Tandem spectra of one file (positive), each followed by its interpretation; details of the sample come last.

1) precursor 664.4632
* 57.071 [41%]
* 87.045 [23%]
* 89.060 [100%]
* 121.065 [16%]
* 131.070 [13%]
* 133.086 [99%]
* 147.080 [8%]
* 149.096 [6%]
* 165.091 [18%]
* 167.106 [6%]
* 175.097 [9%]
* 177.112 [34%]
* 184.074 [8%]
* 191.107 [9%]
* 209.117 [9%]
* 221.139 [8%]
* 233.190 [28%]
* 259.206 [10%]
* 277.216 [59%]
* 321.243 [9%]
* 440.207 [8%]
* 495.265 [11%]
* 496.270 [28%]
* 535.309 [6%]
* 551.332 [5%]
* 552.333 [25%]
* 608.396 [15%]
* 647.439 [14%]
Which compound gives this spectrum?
Tentatively Oxtoxynol-10, CC(C)(C)CC(C)(C)c1ccc(OCCOCCOCCOCCOCCOCCOCCOCCOCCOCCO)cc1 (C34H62O11, [M+NH4]+). (p = 0.51). Retention 8.2 min.
Peaks:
57.071 = C4H9+
87.045 = C4H7O2+
89.060 = C4H9O2+
121.065 = C8H9O+
131.070 = C6H11O3+
133.086 = C6H13O3+
147.080 = C10H11O+
149.096 = C10H13O+
165.091 = C10H13O2+
167.106 = C10H15O2+
175.097 = C8H15O4+
177.112 = C8H17O4+
191.107 = C12H15O2+
209.117 = C12H17O3+
221.139 = C10H21O5+
233.190 = C16H25O+
259.206 = C18H27O+
277.216 = C18H29O2+
321.243 = C20H33O3+
647.439 = C34H63O11+
Possible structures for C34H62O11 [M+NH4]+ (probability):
51% Oxtoxynol-10, CC(C)(C)CC(C)(C)c1ccc(OCCOCCOCCOCCOCCOCCOCCOCCOCCOCCO)cc1
3% CCCCCCCCc1ccccc1OCCOCCOCCOCCOCCOCCOCCOCCOCCOCCO
3% CCCCCC(C)(C)c1ccc(OCCOCCOCCOCCOCCOCCOCCOCCOCCOCCO)cc1
43% none of these

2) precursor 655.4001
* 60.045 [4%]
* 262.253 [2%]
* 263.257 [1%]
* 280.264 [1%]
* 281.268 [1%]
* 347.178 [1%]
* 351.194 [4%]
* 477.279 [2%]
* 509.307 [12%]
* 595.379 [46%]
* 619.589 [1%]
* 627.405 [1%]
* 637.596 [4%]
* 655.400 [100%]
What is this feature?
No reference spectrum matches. No formula scored well. Mass differences fit C2H4O2 to 595.379. Low-mass fragments fit 60.045 C2H6NO+. Retention 8.1 min.

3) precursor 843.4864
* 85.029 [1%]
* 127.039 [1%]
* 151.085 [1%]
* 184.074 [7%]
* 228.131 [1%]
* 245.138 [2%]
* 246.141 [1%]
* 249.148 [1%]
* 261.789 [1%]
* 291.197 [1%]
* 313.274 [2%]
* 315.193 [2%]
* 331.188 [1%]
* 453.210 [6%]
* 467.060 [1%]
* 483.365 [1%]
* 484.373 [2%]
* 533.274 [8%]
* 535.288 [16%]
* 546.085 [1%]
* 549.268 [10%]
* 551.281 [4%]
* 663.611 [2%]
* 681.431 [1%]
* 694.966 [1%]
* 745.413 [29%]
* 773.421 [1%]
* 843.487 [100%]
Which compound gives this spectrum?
Likely formula C45H72O13 ([M+Na]+, ion C45H72NaO13+). A better scan would help confirm this. (p = 0.72). Retention 8.2 min.
Peaks:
184.074 = C9H12O4+•
245.138 = C12H21O5+
313.274 = C19H37O3+
315.193 = C18H28NaO3+
331.188 = C18H28NaO4+
453.210 = C21H34NaO9+
535.288 = C27H44NaO9+
551.281 = C27H44NaO10+
843.487 = precursor

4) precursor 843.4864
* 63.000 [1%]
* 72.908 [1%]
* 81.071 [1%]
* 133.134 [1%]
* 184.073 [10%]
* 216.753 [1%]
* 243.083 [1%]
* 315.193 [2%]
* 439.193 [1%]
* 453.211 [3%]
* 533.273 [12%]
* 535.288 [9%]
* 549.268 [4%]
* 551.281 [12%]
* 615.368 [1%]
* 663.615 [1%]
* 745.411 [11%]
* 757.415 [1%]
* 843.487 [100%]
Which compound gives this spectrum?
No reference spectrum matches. No formula scored well. Low-mass fragments fit 133.134 C6H17N2O+, 81.071 C6H9+. Retention 8.2 min.

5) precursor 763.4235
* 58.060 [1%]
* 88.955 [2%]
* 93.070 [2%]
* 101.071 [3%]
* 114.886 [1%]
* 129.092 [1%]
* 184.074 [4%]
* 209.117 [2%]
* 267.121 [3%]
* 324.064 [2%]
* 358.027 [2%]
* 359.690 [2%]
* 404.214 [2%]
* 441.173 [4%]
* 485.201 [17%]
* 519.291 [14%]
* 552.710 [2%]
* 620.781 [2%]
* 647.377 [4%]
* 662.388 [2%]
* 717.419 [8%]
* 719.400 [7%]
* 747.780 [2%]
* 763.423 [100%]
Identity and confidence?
Likely formula C39H64O13 ([M+Na]+, ion C39H64NaO13+). A better scan would help confirm this. (p = 0.72). Retention 8.2 min.
Peaks:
93.070 = C7H9+
129.092 = C7H13O2+
184.074 = C9H12O4+•
209.117 = C12H17O3+
267.121 = C12H20NaO5+
441.173 = C19H30NaO10+
647.377 = C34H56NaO10+
717.419 = C38H62NaO11+
763.423 = precursor

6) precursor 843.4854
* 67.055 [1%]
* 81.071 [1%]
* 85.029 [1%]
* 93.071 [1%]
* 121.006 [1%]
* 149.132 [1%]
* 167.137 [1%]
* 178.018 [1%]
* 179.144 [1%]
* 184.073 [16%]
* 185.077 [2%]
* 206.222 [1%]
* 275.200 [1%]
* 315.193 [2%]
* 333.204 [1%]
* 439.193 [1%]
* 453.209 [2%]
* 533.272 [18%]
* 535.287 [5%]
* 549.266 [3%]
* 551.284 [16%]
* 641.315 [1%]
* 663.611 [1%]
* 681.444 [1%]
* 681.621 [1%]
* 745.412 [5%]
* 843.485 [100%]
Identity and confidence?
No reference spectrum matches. No formula scored well. Low-mass fragments fit 149.132 C11H17+, 93.071 C7H9+, 85.029 C4H5O2+. Retention 8.2 min.

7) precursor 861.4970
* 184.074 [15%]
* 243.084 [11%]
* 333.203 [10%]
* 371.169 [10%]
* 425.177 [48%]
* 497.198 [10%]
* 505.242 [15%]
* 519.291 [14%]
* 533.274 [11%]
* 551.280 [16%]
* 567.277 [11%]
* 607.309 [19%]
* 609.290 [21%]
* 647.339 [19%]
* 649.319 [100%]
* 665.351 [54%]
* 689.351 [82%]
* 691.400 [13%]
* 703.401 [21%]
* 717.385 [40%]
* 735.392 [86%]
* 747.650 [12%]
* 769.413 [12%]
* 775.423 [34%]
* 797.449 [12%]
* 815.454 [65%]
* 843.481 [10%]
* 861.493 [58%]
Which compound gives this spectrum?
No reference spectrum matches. No formula scored well. Mass differences fit C2H6O to 815.454. Retention 8.3 min.

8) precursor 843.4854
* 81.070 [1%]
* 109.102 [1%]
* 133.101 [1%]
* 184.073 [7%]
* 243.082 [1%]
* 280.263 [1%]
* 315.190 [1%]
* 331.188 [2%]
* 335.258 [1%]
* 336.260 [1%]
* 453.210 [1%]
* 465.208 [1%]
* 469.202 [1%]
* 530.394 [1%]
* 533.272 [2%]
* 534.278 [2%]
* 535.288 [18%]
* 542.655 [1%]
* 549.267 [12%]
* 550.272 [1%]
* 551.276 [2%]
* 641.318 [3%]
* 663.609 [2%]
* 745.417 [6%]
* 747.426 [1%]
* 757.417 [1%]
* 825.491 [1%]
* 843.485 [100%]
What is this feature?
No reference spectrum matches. No formula scored well. Low-mass fragments fit 109.102 C8H13+, 81.070 C6H9+. Retention 8.3 min.

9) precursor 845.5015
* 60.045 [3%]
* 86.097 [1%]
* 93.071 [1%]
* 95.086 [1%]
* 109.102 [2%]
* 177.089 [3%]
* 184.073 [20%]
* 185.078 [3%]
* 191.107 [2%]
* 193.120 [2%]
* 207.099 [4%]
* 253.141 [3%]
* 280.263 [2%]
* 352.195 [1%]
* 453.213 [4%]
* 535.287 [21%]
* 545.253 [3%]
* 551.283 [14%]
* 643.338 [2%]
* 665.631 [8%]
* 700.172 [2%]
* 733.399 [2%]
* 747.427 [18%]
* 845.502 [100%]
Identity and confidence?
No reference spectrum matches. No formula scored well. Low-mass fragments fit 109.102 C8H13+, 95.086 C7H11+, 93.071 C7H9+, 86.097 C5H12N+, 60.045 C2H6NO+. Retention 8.1 min.

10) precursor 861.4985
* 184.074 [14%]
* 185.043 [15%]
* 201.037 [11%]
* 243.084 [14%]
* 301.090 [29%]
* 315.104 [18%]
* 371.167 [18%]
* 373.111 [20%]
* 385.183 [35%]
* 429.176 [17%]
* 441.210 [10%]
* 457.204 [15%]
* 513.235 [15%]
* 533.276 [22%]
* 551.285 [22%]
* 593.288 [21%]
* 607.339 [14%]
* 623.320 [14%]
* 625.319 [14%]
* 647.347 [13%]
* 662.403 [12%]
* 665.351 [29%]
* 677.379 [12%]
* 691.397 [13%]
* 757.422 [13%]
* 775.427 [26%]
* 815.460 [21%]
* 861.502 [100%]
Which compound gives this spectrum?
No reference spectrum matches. No formula scored well. Mass differences fit C2H6O to 815.460. Retention 8.3 min.

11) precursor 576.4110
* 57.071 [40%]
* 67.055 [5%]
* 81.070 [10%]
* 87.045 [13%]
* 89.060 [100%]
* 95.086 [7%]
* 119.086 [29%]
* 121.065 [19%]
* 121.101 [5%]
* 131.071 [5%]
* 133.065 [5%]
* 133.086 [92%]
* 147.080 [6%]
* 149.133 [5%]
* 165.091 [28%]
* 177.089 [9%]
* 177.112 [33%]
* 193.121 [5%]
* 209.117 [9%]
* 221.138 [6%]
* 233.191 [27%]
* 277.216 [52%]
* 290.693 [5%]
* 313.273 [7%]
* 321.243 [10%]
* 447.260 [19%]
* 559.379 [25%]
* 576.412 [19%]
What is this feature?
Tentatively Anapoe-X-114, CC(C)(C)CC(C)(C)c1ccc(OCCOCCOCCOCCOCCOCCOCCOCCO)cc1 (C30H54O9, [M+NH4]+). (p = 0.52). Retention 8.2 min.
Peaks:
57.071 = C4H9+
67.055 = C5H7+
81.070 = C6H9+
87.045 = C4H7O2+
89.060 = C4H9O2+
95.086 = C7H11+
119.086 = C9H11+
121.065 = C8H9O+
121.101 = C9H13+
131.071 = C6H11O3+
133.065 = C9H9O+
133.086 = C6H13O3+
147.080 = C10H11O+
149.133 = C11H17+
165.091 = C10H13O2+
177.112 = C8H17O4+
209.117 = C12H17O3+
221.138 = C10H21O5+
233.191 = C16H25O+
277.216 = C18H29O2+
447.260 = C22H39O9+
576.412 = precursor
Possible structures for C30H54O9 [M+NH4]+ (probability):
52% Anapoe-X-114, CC(C)(C)CC(C)(C)c1ccc(OCCOCCOCCOCCOCCOCCOCCOCCO)cc1
11% CCCCCCCCc1ccc(OCCOCCOCCOCCOCCOCCOCCOCCO)cc1
37% none of these

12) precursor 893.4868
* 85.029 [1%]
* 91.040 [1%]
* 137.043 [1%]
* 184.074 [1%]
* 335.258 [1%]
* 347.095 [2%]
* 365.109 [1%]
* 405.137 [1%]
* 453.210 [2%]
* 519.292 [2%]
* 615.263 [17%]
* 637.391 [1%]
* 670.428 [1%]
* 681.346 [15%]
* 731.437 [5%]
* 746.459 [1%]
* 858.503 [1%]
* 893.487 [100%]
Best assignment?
Ion formula probably C45H74NaO16+. A better scan would help confirm this. (p = 0.80). Retention 8.4 min.
Peaks:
85.029 = C4H5O2+
91.040 = C3H7O3+
335.258 = C21H35O3+
347.095 = C12H20NaO10+
365.109 = C14H21O11+
405.137 = C15H26NaO11+
453.210 = C21H34NaO9+
519.292 = C27H44NaO8+
731.437 = C39H64NaO11+
893.487 = precursor

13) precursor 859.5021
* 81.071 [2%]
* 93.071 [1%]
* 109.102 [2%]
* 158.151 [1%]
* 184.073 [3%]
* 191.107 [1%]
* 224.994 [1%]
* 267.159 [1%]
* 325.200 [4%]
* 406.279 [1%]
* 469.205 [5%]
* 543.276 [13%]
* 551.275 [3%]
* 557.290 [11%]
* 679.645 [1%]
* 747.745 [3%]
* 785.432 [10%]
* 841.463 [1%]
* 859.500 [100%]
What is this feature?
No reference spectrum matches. No formula scored well. Low-mass fragments fit 109.102 C8H13+, 93.071 C7H9+, 81.071 C6H9+. Retention 8.3 min.

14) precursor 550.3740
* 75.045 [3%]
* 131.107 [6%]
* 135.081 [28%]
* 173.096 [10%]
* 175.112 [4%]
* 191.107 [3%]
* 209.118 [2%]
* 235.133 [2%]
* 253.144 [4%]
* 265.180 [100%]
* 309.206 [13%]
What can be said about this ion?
Tentatively CCCCOCCOCC(O)COc1ccc(C(C)(C)c2ccc(OCC(O)COCCCC)cc2)cc1 (C31H48O7, [M+NH4]+). Likely class: Benzene and substituted derivatives. (p = 0.65). Retention 8.4 min.
Peaks:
131.107 = C7H15O2+
135.081 = C9H11O+
173.096 = C12H13O+
253.144 = C14H21O4+
265.180 = C16H25O3+
309.206 = C18H29O4+
Possible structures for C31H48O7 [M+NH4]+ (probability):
65% CCCCOCCOCC(O)COc1ccc(C(C)(C)c2ccc(OCC(O)COCCCC)cc2)cc1
3% CC(C)COCCOCC(O)COc1ccc(C(C)(C)c2ccc(OCC(O)COCC(C)C)cc2)cc1 (in silico)
32% none of these

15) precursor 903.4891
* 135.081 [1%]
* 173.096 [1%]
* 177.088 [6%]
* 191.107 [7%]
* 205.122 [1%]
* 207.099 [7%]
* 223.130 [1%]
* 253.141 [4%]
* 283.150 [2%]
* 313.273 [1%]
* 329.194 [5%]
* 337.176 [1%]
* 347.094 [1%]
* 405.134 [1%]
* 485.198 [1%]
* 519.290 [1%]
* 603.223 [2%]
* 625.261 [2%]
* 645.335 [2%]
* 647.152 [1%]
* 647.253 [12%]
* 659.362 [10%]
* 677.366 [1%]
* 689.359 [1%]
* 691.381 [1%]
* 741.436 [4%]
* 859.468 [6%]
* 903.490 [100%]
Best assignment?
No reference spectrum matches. No formula scored well. Mass differences fit C6H10O5 to 741.436. Low-mass fragments fit 135.081 C9H11O+. Retention 8.3 min.

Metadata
Sample origin: Quercus velutina
MS platform: Orbitrap Fusion
Study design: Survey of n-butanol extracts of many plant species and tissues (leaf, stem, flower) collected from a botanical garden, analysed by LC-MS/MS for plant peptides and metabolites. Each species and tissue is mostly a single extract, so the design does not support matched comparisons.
Setting: botanical garden, adult live plants
Material: leaf
Project: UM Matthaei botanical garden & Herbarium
